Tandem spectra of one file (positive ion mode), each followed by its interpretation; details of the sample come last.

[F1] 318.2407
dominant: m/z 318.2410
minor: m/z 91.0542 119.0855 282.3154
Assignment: Ion formula C18H33NNaO2+; adduct and structure open. Another ion of the same compound would help confirm this. Elutes at 10.3 min.
Assigned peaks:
  m/z 318.2410 precursor
  m/z 119.0855 C9H11+
  m/z 91.0542 C7H7+

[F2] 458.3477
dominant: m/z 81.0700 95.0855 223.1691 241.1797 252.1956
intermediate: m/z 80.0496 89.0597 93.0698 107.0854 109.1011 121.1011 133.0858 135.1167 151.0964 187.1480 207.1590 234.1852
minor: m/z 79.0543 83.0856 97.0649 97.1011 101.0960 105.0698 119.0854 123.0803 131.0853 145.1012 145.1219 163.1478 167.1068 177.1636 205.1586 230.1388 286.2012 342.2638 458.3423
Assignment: Tentative composition C25H48NO6+. Elutes at 10.3 min.
Assigned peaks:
  m/z 458.3423 precursor
  m/z 342.2638 C19H36NO4+
  m/z 286.2012 C15H28NO4+
  m/z 252.1956 C15H26NO2+
  m/z 241.1797 C14H25O3+
  m/z 234.1852 C15H24NO+
  m/z 230.1388 C11H20NO4+
  m/z 223.1691 C14H23O2+
  m/z 207.1590 C10H23O4+
  m/z 205.1586 C14H21O+
  m/z 187.1480 C14H19+
  m/z 177.1636 C13H21+
  m/z 167.1068 C10H15O2+
  m/z 163.1478 C12H19+
  m/z 151.0964 C6H15O4+
  m/z 145.1219 C8H17O2+
  m/z 145.1012 C11H13+
  m/z 135.1167 C10H15+
  m/z 131.0853 C10H11+
  m/z 123.0803 C8H11O+
  m/z 121.1011 C9H13+
  m/z 119.0854 C9H11+
  m/z 109.1011 C8H13+
  m/z 107.0854 C8H11+
  m/z 105.0698 C8H9+
  m/z 101.0960 C6H13O+
  m/z 97.1011 C7H13+
  m/z 97.0649 C6H9O+
  m/z 95.0855 C7H11+
  m/z 93.0698 C7H9+
  m/z 83.0856 C6H11+
  m/z 81.0700 C6H9+
  m/z 80.0496 C5H6N+
  m/z 79.0543 C6H7+

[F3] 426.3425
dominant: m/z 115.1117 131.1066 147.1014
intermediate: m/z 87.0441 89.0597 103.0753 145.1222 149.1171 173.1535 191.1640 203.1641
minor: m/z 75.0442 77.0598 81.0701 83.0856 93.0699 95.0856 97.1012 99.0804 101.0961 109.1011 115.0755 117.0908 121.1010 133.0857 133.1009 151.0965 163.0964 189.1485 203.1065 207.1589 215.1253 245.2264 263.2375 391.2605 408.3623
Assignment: Tentative composition C21H48NO7+. Another ion of the same compound would help confirm this. Elutes at 10.5 min.
Assigned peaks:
  m/z 207.1589 C10H23O4+
  m/z 203.1641 C11H23O3+
  m/z 191.1640 C10H23O3+
  m/z 189.1485 C10H21O3+
  m/z 173.1535 C10H21O2+
  m/z 163.0964 C7H15O4+
  m/z 149.1171 C7H17O3+
  m/z 147.1014 C7H15O3+
  m/z 145.1222 C8H17O2+
  m/z 131.1066 C7H15O2+
  m/z 117.0908 C6H13O2+
  m/z 115.1117 C7H15O+
  m/z 109.1011 C8H13+
  m/z 103.0753 C5H11O2+
  m/z 101.0961 C6H13O+
  m/z 99.0804 C6H11O+
  m/z 97.1012 C7H13+
  m/z 95.0856 C7H11+
  m/z 89.0597 C4H9O2+
  m/z 87.0441 C4H7O2+
  m/z 75.0442 C3H7O2+

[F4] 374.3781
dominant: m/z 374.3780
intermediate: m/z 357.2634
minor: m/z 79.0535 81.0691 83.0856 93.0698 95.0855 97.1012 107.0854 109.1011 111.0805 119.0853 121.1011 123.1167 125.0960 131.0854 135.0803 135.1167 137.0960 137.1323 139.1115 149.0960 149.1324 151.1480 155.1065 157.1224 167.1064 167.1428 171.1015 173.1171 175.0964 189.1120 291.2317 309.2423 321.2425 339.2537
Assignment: By mass alone: 173.1171 C9H17O3+, 171.1015 C9H15O3+, 167.1428 C11H19O+, 157.1224 C9H17O2+, 155.1065 C9H15O2+, 151.1480 C11H19+, 149.1324 C11H17+, 149.0960 C10H13O+, 139.1115 C9H15O+, 137.1323 C10H17+, 137.0960 C9H13O+, 135.1167 C10H15+, 135.0803 C9H11O+, 131.0854 C10H11+, 125.0960 C8H13O+, 123.1167 C9H15+, 121.1011 C9H13+, 119.0853 C9H11+, 111.0805 C7H11O+, 109.1011 C8H13+, 107.0854 C8H11+, 97.1012 C7H13+, 95.0855 C7H11+, 93.0698 C7H9+, 83.0856 C6H11+. Elutes at 10.6 min.

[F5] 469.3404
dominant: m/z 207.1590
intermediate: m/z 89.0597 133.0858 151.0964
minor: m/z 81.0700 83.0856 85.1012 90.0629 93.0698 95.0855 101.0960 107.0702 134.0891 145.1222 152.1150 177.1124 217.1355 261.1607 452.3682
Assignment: By mass alone: 151.0964 C6H15O4+, 145.1222 C8H17O2+, 133.0858 C6H13O3+, 101.0960 C6H13O+, 89.0597 C4H9O2+. Elutes at 10.7 min.

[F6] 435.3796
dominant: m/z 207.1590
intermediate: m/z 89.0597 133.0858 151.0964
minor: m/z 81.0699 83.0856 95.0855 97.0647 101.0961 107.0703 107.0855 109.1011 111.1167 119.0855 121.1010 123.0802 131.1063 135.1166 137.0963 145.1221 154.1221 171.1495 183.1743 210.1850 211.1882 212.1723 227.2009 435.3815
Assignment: Tentative composition C23H51N2O5+. Another ion of the same compound would help confirm this. Elutes at 11.0 min.
Assigned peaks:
  m/z 435.3815 precursor
  m/z 207.1590 C10H23O4+
  m/z 151.0964 C6H15O4+
  m/z 145.1221 C8H17O2+
  m/z 101.0961 C6H13O+

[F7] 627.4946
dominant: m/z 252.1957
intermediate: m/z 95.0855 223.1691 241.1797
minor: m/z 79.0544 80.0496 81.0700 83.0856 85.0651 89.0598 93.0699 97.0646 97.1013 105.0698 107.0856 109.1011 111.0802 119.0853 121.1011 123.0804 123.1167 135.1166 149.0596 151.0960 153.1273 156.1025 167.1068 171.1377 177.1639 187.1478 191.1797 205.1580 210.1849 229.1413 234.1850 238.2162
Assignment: Formula candidates: C35H67N2O7+ (100% of fragment height). Assuming C35H67N2O7+: fragments: 252.1957 C15H26NO2+, 241.1797 C14H25O3+, 234.1850 C15H24NO+, 223.1691 C14H23O2+, 187.1478 C14H19+, 171.1377 C10H19O2+, 151.0960 C6H15O4+, 135.1166 C10H15+, 121.1011 C9H13+, 109.1011 C8H13+, 107.0856 C8H11+, 95.0855 C7H11+, 93.0699 C7H9+, 81.0700 C6H9+. Elutes at 11.0 min.

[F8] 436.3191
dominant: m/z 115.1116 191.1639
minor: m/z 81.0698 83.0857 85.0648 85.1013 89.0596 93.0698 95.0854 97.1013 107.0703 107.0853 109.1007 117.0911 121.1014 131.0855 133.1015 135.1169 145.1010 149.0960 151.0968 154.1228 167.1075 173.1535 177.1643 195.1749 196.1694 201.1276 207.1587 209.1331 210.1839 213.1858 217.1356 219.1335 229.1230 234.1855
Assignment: Formula candidates: C22H47NO5P+ (97% of fragment height). By mass alone: 173.1535 C10H21O2+, 121.1014 C9H13+, 115.1116 C7H15O+, 109.1007 C8H13+, 107.0853 C8H11+, 97.1013 C7H13+, 95.0854 C7H11+, 93.0698 C7H9+, 89.0596 C4H9O2+, 83.0857 C6H11+, 81.0698 C6H9+. Elutes at 11.1 min.

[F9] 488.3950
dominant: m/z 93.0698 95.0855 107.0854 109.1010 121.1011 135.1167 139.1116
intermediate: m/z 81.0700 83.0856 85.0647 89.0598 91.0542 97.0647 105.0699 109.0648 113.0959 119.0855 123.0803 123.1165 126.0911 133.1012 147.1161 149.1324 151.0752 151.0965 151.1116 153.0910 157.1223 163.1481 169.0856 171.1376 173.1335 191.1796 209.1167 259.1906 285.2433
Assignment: Tentative composition C27H54NO6+. Elutes at 11.1 min.
Assigned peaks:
  m/z 259.1906 C14H27O4+
  m/z 209.1167 C12H17O3+
  m/z 191.1796 C14H23+
  m/z 171.1376 C10H19O2+
  m/z 169.0856 C9H13O3+
  m/z 163.1481 C12H19+
  m/z 157.1223 C9H17O2+
  m/z 153.0910 C9H13O2+
  m/z 151.1116 C10H15O+
  m/z 151.0965 C6H15O4+
  m/z 151.0752 C9H11O2+
  m/z 149.1324 C11H17+
  m/z 147.1161 C11H15+
  m/z 139.1116 C9H15O+
  m/z 135.1167 C10H15+
  m/z 133.1012 C10H13+
  m/z 126.0911 C7H12NO+
  m/z 123.1165 C9H15+
  m/z 123.0803 C8H11O+
  m/z 121.1011 C9H13+
  m/z 119.0855 C9H11+
  m/z 113.0959 C7H13O+
  m/z 109.1010 C8H13+
  m/z 109.0648 C7H9O+
  m/z 107.0854 C8H11+
  m/z 105.0699 C8H9+
  m/z 97.0647 C6H9O+
  m/z 95.0855 C7H11+
  m/z 93.0698 C7H9+
  m/z 91.0542 C7H7+
  m/z 85.0647 C5H9O+
  m/z 83.0856 C6H11+
  m/z 81.0700 C6H9+

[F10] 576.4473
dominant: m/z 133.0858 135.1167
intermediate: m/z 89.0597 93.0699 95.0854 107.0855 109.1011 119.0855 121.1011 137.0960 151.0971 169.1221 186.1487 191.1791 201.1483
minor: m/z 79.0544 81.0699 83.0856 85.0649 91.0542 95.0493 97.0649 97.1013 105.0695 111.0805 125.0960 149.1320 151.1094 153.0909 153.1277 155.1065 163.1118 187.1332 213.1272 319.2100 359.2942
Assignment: Formula candidates: C31H62NO8+ (92% of fragment height). Assuming C31H62NO8+: fragment formulas: 213.1272 C15H17O+, 201.1483 C11H21O3+, 191.1791 C14H23+, 187.1332 C10H19O3+, 186.1487 C10H20NO2+, 169.1221 C10H17O2+, 163.1118 C11H15O+, 155.1065 C9H15O2+, 153.1277 C10H17O+, 153.0909 C9H13O2+, 151.0971 C6H15O4+, 149.1320 C11H17+, 137.0960 C9H13O+, 135.1167 C10H15+, 125.0960 C8H13O+, 121.1011 C9H13+, 119.0855 C9H11+, 111.0805 C7H11O+, 109.1011 C8H13+, 107.0855 C8H11+, 105.0695 C8H9+, 97.1013 C7H13+, 97.0649 C6H9O+, 95.0854 C7H11+, 95.0493 C6H7O+, 93.0699 C7H9+, 91.0542 C7H7+, 85.0649 C5H9O+, 83.0856 C6H11+, 81.0699 C6H9+, 79.0544 C6H7+. Elutes at 11.1 min.

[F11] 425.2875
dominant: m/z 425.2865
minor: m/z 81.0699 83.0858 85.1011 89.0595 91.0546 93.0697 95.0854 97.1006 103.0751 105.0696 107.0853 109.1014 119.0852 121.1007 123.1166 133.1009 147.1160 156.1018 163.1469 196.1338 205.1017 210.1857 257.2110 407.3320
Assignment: By mass alone: 156.1018 C8H14NO2+, 133.1009 C10H13+, 123.1166 C9H15+, 121.1007 C9H13+, 119.0852 C9H11+, 109.1014 C8H13+, 107.0853 C8H11+, 105.0696 C8H9+, 103.0751 C5H11O2+, 97.1006 C7H13+, 95.0854 C7H11+, 93.0697 C7H9+, 91.0546 C7H7+, 89.0595 C4H9O2+, 85.1011 C6H13+, 83.0858 C6H11+, 81.0699 C6H9+. Elutes at 11.2 min.

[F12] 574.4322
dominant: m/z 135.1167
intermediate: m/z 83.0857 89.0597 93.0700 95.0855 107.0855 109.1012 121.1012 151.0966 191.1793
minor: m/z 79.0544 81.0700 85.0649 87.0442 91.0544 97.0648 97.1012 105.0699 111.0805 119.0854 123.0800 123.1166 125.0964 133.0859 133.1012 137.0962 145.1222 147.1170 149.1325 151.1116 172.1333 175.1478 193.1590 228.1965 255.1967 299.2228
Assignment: Ion C31H60NO8+, likely [M+NH4]+ of C31H56O8; structure open. A better scan would help confirm this. Elutes at 11.2 min.
Assigned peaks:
  m/z 228.1965 C13H26NO2+
  m/z 193.1590 C13H21O+
  m/z 191.1793 C14H23+
  m/z 175.1478 C13H19+
  m/z 172.1333 C9H18NO2+
  m/z 151.1116 C10H15O+
  m/z 151.0966 C6H15O4+
  m/z 149.1325 C11H17+
  m/z 147.1170 C11H15+
  m/z 145.1222 C8H17O2+
  m/z 137.0962 C9H13O+
  m/z 135.1167 C10H15+
  m/z 133.1012 C10H13+
  m/z 125.0964 C8H13O+
  m/z 123.1166 C9H15+
  m/z 123.0800 C8H11O+
  m/z 121.1012 C9H13+
  m/z 119.0854 C9H11+
  m/z 111.0805 C7H11O+
  m/z 109.1012 C8H13+
  m/z 107.0855 C8H11+
  m/z 105.0699 C8H9+
  m/z 97.1012 C7H13+
  m/z 97.0648 C6H9O+
  m/z 95.0855 C7H11+
  m/z 93.0700 C7H9+
  m/z 91.0544 C7H7+
  m/z 87.0442 C4H7O2+
  m/z 85.0649 C5H9O+
  m/z 83.0857 C6H11+
  m/z 81.0700 C6H9+
  m/z 79.0544 C6H7+

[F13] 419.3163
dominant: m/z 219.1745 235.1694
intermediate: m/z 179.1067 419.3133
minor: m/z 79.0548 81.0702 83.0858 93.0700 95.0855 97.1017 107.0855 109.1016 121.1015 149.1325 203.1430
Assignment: Tentative composition C26H43O4+. Elutes at 11.2 min.
Assigned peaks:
  m/z 419.3133 precursor
  m/z 235.1694 C15H23O2+
  m/z 219.1745 C15H23O+
  m/z 179.1067 C11H15O2+

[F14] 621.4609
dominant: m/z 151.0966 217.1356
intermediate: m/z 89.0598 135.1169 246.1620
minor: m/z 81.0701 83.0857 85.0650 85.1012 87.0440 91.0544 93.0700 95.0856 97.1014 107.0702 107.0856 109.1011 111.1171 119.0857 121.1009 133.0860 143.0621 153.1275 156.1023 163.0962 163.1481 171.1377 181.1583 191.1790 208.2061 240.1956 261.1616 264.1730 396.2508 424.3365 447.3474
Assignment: By mass alone: 151.0966 C6H15O4+, 135.1169 C10H15+, 133.0860 C6H13O3+, 121.1009 C9H13+, 95.0856 C7H11+, 89.0598 C4H9O2+. Elutes at 11.3 min.

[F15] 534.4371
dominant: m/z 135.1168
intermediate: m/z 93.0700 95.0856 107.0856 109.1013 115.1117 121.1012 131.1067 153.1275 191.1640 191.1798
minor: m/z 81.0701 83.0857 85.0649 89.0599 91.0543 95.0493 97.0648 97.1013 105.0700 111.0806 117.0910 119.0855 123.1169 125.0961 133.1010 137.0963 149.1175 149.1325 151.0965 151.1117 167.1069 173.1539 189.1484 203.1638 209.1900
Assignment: Formula candidates: C29H60NO7+ (100% of fragment height). The first would be C29H56O7 as [M+NH4]+. Assuming C29H60NO7+: assigned ions: 209.1900 C14H25O+, 203.1638 C11H23O3+, 191.1798 C14H23+, 191.1640 C10H23O3+, 189.1484 C10H21O3+, 173.1539 C10H21O2+, 167.1069 C10H15O2+, 153.1275 C10H17O+, 151.1117 C10H15O+, 151.0965 C6H15O4+, 149.1325 C11H17+, 149.1175 C7H17O3+, 137.0963 C9H13O+, 135.1168 C10H15+, 133.1010 C10H13+, 131.1067 C7H15O2+, 125.0961 C8H13O+, 123.1169 C9H15+, 121.1012 C9H13+, 119.0855 C9H11+, 117.0910 C6H13O2+, 115.1117 C7H15O+, 111.0806 C7H11O+, 109.1013 C8H13+, 107.0856 C8H11+, 105.0700 C8H9+, 97.1013 C7H13+, 97.0648 C6H9O+, 95.0856 C7H11+, 95.0493 C6H7O+, 93.0700 C7H9+, 91.0543 C7H7+, 85.0649 C5H9O+, 83.0857 C6H11+, 81.0701 C6H9+. Elutes at 11.3 min.

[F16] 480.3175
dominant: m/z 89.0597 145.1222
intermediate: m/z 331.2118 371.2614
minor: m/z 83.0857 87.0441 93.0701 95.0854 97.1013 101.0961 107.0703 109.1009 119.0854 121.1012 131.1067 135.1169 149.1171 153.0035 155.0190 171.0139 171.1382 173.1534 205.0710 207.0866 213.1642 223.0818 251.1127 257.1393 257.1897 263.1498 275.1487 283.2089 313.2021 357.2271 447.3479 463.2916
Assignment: Formula candidates: C23H46NO9+ (85% of fragment height). The first would be C23H42O9 as [M+NH4]+. Assuming C23H46NO9+: peaks explained: 331.2118 C17H31O6+, 275.1487 C13H23O6+, 223.0818 C8H15O7+, 171.0139 C3H7O8+, 145.1222 C8H17O2+, 101.0961 C6H13O+, 89.0597 C4H9O2+, 83.0857 C6H11+. Elutes at 11.4 min.

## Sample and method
Source given for the study: environmental samples
Instrument: Q Exactive
Preparation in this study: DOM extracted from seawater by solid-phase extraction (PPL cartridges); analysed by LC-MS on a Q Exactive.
Sample: method: Q Exactive LC-MS; material: coral reef seawater dissolved organic matter; extract: solid-phase extraction (PPL); setting: coral reef
Project: DOM - Curacao Coral Reef
Keywords: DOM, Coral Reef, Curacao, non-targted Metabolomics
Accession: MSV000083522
